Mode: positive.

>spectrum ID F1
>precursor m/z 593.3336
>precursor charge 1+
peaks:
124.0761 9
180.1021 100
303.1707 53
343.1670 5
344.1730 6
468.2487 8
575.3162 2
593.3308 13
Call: [M+H]+ of C33H44N4O6, probably Urobilinogen, CCC1=C(C)C(Cc2[nH]c(Cc3[nH]c(CC4NC(=O)C(C)=C4CC)c(C)c3CCC(=O)O)c(CCC(=O)O)c2C)NC1=O. Class: Tetrapyrroles and derivatives. Estimated probability 0.70. Retention 8.0 min.
Possible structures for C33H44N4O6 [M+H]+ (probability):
  Urobilinogen, CCC1=C(C)C(Cc2[nH]c(Cc3[nH]c(CC4NC(=O)C(C)=C4CC)c(C)c3CCC(=O)O)c(CCC(=O)O)c2C)NC1=O, p=0.70
  CCC1=C(C)C(Cc2[nH]c(Cc3[nH]c(CC4NC(=O)C(CC)=C4C)c(C)c3CCC(=O)O)c(CCC(=O)O)c2C)NC1=O, p=0.06
  none of these, p=0.24
Annotated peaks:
  593.3308 = C33H45N4O6+ precursor
  468.2487 = C26H34N3O5+
  343.1670 = C19H23N2O4+
  303.1707 = C17H23N2O3+
  180.1021 = C10H14NO2+
  124.0761 = C7H10NO+

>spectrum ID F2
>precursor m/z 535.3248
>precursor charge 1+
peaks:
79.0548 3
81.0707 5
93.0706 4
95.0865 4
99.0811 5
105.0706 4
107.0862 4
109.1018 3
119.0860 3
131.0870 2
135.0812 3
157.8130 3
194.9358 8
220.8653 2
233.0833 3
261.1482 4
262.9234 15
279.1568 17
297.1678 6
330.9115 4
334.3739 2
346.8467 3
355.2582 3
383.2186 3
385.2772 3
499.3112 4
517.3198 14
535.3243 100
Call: The ion is C28H48NaO8+. Retention 8.6 min.

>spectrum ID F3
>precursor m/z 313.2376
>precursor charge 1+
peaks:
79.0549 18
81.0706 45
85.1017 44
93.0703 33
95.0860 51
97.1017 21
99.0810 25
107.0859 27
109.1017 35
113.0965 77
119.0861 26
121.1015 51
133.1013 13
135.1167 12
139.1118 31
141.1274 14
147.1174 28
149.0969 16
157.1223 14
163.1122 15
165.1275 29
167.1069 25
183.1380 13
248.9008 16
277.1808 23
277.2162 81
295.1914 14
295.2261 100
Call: The ion is C18H33O4+. Estimated probability 0.99. Retention 7.9 min.
Annotated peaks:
  277.2162 = C18H29O2+ loss of 2 H2O
  183.1380 = C11H19O2+
  167.1069 = C10H15O2+
  165.1275 = C11H17O+
  163.1122 = C11H15O+
  157.1223 = C9H17O2+
  149.0969 = C10H13O+
  147.1174 = C11H15+
  141.1274 = C9H17O+
  139.1118 = C9H15O+
  135.1167 = C10H15+
  133.1013 = C10H13+
  121.1015 = C9H13+
  119.0861 = C9H11+
  113.0965 = C7H13O+
  109.1017 = C8H13+
  107.0859 = C8H11+
  99.0810 = C6H11O+
  97.1017 = C7H13+
  95.0860 = C7H11+
  93.0703 = C7H9+
  85.1017 = C6H13+
  81.0706 = C6H9+
  79.0549 = C6H7+

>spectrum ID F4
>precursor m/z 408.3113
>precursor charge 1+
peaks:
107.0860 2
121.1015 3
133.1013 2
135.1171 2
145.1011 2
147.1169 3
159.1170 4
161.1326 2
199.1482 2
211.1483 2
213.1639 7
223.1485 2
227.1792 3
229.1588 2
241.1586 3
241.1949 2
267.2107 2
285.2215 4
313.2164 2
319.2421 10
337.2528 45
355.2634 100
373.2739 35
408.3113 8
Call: Likely 7alpha-hydroxy-3-oxo-5beta-cholan-24-oate, CC(CCC(=O)O)C1CCC2C3C(O)CC4CC(=O)CCC4(C)C3CCC12C or a close isomer (C24H38O4, [M+NH4]+). Class: Steroids and steroid derivatives. Estimated probability 0.82. Retention 9.0 min.
Possible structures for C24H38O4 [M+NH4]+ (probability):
  12alpha-hydroxy-3-oxo-5beta-cholan-24-oate, CC(CCC(=O)O)C1CCC2C3CCC4CC(=O)CCC4(C)C3CC(O)C12C, p=0.28
  7alpha-hydroxy-3-oxo-5beta-cholan-24-oate, CC(CCC(=O)O)C1CCC2C3C(O)CC4CC(=O)CCC4(C)C3CCC12C, p=0.21
  CC(CCC(=O)O)C1CCC2C3CC(=O)C4CC(O)CCC4(C)C3CCC12C, p=0.03
  none of these, p=0.48
Annotated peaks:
  408.3113 = C24H42NO4+ precursor
  373.2739 = C24H37O3+ loss of H2O + NH3
  355.2634 = C24H35O2+ loss of 2 H2O + NH3
  337.2528 = C24H33O+ loss of H9NO3
  319.2421 = C24H31+ loss of H11NO4
  213.1639 = C16H21+

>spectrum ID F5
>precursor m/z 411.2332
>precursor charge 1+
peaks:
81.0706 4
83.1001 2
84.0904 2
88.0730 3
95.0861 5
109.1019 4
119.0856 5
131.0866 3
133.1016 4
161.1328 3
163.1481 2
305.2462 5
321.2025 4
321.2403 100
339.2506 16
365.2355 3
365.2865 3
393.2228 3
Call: Small ions: 95.0861 C7H11+. Ranked ion formulas (unconfirmed): C17H35N2O9+, score 0.46. Retention 8.3 min.

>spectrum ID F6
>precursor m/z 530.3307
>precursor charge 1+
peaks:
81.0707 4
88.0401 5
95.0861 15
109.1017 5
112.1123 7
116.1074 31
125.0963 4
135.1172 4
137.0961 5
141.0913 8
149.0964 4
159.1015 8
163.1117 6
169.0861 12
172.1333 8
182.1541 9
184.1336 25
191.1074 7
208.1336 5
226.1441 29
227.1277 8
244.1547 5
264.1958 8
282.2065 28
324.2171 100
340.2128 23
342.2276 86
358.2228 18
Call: Tentative composition C27H48NO9+. Estimated probability 0.56. Retention 7.9 min.
Annotated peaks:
  358.2228 = C18H32NO6+
  342.2276 = C18H32NO5+
  340.2128 = C18H30NO5+
  324.2171 = C18H30NO4+
  282.2065 = C16H28NO3+
  264.1958 = C16H26NO2+
  244.1547 = C12H22NO4+
  227.1277 = C12H19O4+
  226.1441 = C12H20NO3+
  208.1336 = C12H18NO2+
  191.1074 = C12H15O2+
  184.1336 = C10H18NO2+
  182.1541 = C11H20NO+
  172.1333 = C9H18NO2+
  169.0861 = C9H13O3+
  163.1117 = C11H15O+
  159.1015 = C8H15O3+
  149.0964 = C10H13O+
  141.0913 = C8H13O2+
  137.0961 = C9H13O+
  135.1172 = C10H15+
  125.0963 = C8H13O+
  116.1074 = C6H14NO+
  112.1123 = C7H14N+
  109.1017 = C8H13+
  95.0861 = C7H11+
  88.0401 = C3H6NO2+
  81.0707 = C6H9+

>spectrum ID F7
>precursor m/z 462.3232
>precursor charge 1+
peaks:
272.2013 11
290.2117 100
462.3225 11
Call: Tentative composition C27H44NO5+. Estimated probability 0.60. Retention 7.7 min.
Annotated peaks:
  462.3225 = C27H44NO5+ precursor
  290.2117 = C18H28NO2+
  272.2013 = C18H26NO+

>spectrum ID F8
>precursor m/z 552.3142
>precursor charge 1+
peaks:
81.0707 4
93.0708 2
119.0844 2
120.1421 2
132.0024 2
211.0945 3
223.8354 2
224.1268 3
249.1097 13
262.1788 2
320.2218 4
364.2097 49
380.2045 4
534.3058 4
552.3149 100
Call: Ranked ion formulas (unconfirmed): C27H47NNaO9+, score 0.79. The first would be C27H47NO9 as [M+Na]+. If C27H47NNaO9+: fragment formulas: 534.3058 C27H45NNaO8+, 380.2045 C18H31NNaO6+, 364.2097 C18H31NNaO5+, 262.1788 C14H25NNaO2+, 249.1097 C12H18NaO4+, 224.1268 C10H19NNaO3+, 211.0945 C9H16NaO4+, 93.0708 C7H9+, 81.0707 C6H9+. Retention 7.9 min.

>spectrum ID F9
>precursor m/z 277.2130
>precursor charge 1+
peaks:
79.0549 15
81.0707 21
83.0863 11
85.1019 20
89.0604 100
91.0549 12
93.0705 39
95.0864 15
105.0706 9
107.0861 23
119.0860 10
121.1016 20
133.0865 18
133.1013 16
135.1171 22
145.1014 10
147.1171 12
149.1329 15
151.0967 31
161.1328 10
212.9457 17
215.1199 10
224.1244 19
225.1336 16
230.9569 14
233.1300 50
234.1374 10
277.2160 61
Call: Small ions: 133.0865 C6H13O3+, 95.0864 C7H11+, 89.0604 C4H9O2+, 85.1019 C6H13+, 83.0863 C6H11+, 81.0707 C6H9+. Commonly read as 133.0865 (polyethylene glycol unit), 89.0604 (polyethylene glycol unit), though other structures fit. Retention 9.0 min.

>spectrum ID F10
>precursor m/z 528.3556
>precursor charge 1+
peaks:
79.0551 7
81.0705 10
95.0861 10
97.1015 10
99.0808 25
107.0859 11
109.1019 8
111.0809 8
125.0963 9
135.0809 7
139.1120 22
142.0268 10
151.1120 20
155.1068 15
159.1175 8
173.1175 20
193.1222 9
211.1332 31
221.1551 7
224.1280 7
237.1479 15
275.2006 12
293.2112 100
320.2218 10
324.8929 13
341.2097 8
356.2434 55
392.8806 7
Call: Small ions: 159.1175 C12H15+, 135.0809 C9H11O+, 125.0963 C8H13O+, 111.0809 C7H11O+, 109.1019 C8H13+, 107.0859 C8H11+, 99.0808 C6H11O+, 97.1015 C7H13+, 95.0861 C7H11+, 81.0705 C6H9+, 79.0551 C6H7+. Ranked ion formulas (unconfirmed): C28H50NO8+, score 0.11. Retention 8.7 min.

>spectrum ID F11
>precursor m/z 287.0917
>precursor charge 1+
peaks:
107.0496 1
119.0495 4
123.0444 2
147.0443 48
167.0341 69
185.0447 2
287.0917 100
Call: [M+H]+ of C16H14O5, probably Sakuranetin, COc1cc(O)c2c(c1)OC(c1ccc(O)cc1)CC2=O. Class: Flavonoids. Estimated probability 0.74. Retention 7.8 min.
Possible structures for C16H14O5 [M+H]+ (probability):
  Sakuranetin, COc1cc(O)c2c(c1)OC(c1ccc(O)cc1)CC2=O, p=0.74
  none of these, p=0.26
Annotated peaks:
  287.0917 = C16H15O5+ precursor
  167.0341 = C8H7O4+
  147.0443 = C9H7O2+
  119.0495 = C8H7O+

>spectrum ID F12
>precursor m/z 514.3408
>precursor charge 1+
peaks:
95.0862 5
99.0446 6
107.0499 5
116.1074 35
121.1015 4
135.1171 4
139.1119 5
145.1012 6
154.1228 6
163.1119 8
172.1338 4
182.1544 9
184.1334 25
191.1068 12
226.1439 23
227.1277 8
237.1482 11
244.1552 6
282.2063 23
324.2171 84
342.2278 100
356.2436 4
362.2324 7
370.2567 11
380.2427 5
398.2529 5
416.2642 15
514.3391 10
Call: Small ions: 145.1012 C11H13+, 116.1074 C6H14NO+, 107.0499 C7H7O+, 99.0446 C5H7O2+. Retention 8.4 min.

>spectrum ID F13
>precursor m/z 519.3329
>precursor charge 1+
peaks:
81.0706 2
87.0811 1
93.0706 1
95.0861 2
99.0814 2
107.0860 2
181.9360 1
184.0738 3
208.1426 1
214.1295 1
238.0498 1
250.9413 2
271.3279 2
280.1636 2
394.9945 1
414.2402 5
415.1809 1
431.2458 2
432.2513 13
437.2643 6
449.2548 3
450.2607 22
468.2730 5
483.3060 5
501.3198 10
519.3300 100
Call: Small ions: 107.0860 C8H11+, 99.0814 C6H11O+, 95.0861 C7H11+, 93.0706 C7H9+, 87.0811 C5H11O+, 81.0706 C6H9+. Retention 8.9 min.

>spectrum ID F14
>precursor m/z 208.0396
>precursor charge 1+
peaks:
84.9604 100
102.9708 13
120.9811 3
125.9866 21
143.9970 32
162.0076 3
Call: Probably not a sample metabolite as such: calcium adduct ion, CaC7H10N3O2+. Estimated probability 0.80. Retention 7.9 min.

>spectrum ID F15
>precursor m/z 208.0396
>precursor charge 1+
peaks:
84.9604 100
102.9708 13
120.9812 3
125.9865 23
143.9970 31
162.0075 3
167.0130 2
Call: Probably not a sample metabolite as such: calcium adduct ion, CaC7H10N3O2+. Estimated probability 0.80. Retention 8.7 min.

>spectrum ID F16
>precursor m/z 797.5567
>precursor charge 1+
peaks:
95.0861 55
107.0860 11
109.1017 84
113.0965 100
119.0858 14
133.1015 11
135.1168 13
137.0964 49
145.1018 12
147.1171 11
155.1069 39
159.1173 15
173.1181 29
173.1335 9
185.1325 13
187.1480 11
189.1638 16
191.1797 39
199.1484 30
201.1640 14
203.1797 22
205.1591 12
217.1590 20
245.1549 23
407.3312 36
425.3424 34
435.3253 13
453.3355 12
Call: Small ions: 173.1335 C13H17+, 173.1181 C9H17O3+, 159.1173 C12H15+, 147.1171 C11H15+, 145.1018 C11H13+, 137.0964 C9H13O+, 135.1168 C10H15+, 133.1015 C10H13+, 119.0858 C9H11+, 113.0965 C7H13O+, 109.1017 C8H13+, 107.0860 C8H11+, 95.0861 C7H11+. Retention 8.7 min.

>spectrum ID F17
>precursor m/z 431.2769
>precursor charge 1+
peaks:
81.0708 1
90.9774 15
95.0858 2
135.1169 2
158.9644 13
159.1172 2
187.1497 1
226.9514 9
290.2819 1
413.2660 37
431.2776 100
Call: Tentatively cholic acid, CC(CCC(=O)O)C1CCC2C3C(O)CC4CC(O)CCC4(C)C3CC(O)C12C or a related isomer (C24H40O5, [M+Na]+). Retention 7.9 min.

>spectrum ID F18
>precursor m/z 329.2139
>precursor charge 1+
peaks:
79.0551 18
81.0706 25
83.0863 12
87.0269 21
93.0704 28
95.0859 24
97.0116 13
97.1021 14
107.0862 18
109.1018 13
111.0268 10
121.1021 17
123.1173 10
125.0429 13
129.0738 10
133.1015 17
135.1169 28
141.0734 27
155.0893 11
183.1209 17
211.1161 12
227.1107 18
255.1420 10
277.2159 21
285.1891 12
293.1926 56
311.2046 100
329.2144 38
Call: Tentative composition C18H33O3S+. Estimated probability 0.76. Retention 8.5 min.
Annotated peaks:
  329.2144 = C18H33O3S+ precursor
  311.2046 = C18H31O2S+ loss of H2O
  285.1891 = C16H29O2S+ loss of C2H4O
  277.2159 = C18H29O2+ loss of H4OS
  255.1420 = C14H23O2S+ loss of C4H10O
  227.1107 = C12H19O2S+
  211.1161 = C12H19OS+
  183.1209 = C11H19S+
  155.0893 = C9H15S+
  141.0734 = C8H13S+
  135.1169 = C10H15+
  133.1015 = C10H13+
  129.0738 = C7H13S+
  125.0429 = C7H9S+
  123.1173 = C9H15+
  121.1021 = C9H13+
  111.0268 = C6H7S+
  109.1018 = C8H13+
  107.0862 = C8H11+
  97.1021 = C7H13+
  97.0116 = C5H5S+
  95.0859 = C7H11+
  93.0704 = C7H9+
  87.0269 = C4H7S+
  83.0863 = C6H11+
  81.0706 = C6H9+
  79.0551 = C6H7+

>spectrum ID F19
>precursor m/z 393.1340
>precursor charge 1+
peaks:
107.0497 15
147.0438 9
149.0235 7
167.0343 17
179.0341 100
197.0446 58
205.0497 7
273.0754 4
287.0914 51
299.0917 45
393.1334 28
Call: Tentatively methylphelligrin A, COc1cc2c(c(O)c1Cc1ccccc1O)C(=O)CC(c1ccc(O)cc1)O2 or a related isomer (C23H20O6, [M+H]+). Class: Diarylheptanoids. Estimated probability 0.52. Retention 8.5 min.
Possible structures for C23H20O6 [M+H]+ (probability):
  COc1cc(O)c(Cc2ccccc2O)c(O)c1C(=O)C=Cc1ccc(O)cc1, p=0.17
  methylphelligrin A, COc1cc2c(c(O)c1Cc1ccccc1O)C(=O)CC(c1ccc(O)cc1)O2, p=0.14
  Methylphelligrin B, COc1cc(O)c2c(c1Cc1ccccc1O)OC(c1ccc(O)cc1)CC2=O, p=0.11
  COc1cc(O)c(Cc2ccccc2O)c2c1C(=O)CC(c1ccc(O)cc1)O2 (in silico), p=0.10
  none of these, p=0.48
Annotated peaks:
  393.1334 = C23H21O6+ precursor
  299.0917 = C17H15O5+ loss of C6H6O
  287.0914 = C16H15O5+
  273.0754 = C15H13O5+
  205.0497 = C11H9O4+
  197.0446 = C9H9O5+
  179.0341 = C9H7O4+
  167.0343 = C8H7O4+
  149.0235 = C8H5O3+
  147.0438 = C9H7O2+
  107.0497 = C7H7O+

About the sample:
Organism: Mus musculus
Instrument: Q Exactive
Extract: methanol-water (4:1)
Method: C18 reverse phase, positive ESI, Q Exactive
Material: feces
Health: healthy
Data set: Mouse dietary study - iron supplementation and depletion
